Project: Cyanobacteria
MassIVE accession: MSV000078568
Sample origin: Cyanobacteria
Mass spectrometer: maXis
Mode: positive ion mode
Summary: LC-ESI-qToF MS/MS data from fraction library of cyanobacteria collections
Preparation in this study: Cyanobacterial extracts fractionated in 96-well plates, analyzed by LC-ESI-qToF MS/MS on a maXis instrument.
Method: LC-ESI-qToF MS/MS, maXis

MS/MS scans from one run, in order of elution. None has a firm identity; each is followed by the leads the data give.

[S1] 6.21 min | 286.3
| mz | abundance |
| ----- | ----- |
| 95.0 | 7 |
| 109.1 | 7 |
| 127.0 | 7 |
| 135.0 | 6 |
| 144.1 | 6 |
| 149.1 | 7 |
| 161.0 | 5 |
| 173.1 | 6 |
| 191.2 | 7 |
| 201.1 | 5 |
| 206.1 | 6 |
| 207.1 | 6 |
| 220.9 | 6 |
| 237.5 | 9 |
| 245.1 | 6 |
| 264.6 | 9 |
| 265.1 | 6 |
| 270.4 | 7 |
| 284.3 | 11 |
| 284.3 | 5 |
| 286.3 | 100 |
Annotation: Tentative composition C18H40NO+. A better scan would help confirm this.

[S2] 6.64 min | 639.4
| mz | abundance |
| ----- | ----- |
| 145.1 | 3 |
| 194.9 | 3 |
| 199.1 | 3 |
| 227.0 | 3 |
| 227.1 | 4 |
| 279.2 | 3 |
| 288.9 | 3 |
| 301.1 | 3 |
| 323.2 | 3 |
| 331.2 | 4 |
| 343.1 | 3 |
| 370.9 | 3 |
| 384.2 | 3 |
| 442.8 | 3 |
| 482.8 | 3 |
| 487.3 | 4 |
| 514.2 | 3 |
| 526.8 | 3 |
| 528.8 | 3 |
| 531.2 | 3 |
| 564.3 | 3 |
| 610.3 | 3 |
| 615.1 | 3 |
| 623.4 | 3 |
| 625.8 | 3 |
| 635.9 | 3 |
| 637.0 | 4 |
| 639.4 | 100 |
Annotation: Tentative composition C33H60NaO10+. Another ion of the same compound would help confirm this.

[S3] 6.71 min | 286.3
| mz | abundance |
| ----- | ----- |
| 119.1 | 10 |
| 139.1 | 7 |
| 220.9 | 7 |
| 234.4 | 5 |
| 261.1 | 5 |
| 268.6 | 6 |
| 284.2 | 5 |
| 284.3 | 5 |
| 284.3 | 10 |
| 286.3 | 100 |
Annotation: Tentative composition C18H40NO+. A better scan would help confirm this.

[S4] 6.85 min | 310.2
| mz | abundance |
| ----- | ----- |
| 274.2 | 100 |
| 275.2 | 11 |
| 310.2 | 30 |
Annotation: Tentatively Janthielamide, CC(C)=CC(=O)NCCC(C)C=CCC(C)C=CC=CCl or a related isomer (C18H28ClNO, [M+H]+). A better scan would help confirm this.
Candidates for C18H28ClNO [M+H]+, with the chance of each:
- Janthielamide, CC(C)=CC(=O)NCCC(C)C=CCC(C)C=CC=CCl (0.62)
- none of these (0.38)

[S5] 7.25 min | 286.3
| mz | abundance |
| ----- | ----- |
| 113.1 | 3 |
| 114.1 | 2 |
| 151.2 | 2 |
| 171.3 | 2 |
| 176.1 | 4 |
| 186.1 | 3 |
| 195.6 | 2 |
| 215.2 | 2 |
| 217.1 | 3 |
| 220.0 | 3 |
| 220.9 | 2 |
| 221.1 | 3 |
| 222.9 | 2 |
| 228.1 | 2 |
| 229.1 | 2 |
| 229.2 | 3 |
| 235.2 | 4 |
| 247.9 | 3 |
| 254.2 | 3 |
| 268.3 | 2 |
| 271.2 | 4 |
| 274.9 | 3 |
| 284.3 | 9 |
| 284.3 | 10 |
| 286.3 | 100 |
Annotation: The ion is C18H40NO+. A better scan would help confirm this.

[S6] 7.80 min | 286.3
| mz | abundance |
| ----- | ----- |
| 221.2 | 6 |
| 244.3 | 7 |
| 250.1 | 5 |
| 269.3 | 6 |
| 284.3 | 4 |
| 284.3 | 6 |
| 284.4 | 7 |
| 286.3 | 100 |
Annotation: The ion is C18H40NO+. A better scan would help confirm this.

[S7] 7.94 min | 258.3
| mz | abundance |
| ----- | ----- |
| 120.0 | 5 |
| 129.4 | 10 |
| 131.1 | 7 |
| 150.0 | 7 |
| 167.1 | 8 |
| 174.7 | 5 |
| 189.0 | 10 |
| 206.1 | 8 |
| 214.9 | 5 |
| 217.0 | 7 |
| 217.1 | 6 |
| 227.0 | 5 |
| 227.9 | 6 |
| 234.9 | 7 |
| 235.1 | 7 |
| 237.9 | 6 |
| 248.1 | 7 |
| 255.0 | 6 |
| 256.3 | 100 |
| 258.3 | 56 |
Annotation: Tentative composition C16H36NO+. A better scan would help confirm this.

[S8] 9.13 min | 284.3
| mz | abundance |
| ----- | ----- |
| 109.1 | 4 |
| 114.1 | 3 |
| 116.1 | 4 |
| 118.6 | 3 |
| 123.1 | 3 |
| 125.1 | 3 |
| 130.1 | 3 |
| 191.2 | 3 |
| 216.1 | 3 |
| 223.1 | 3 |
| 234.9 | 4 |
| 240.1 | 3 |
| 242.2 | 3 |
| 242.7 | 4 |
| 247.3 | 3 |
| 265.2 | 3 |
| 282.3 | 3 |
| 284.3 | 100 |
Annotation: Tentative composition C18H38NO+. A better scan would help confirm this.
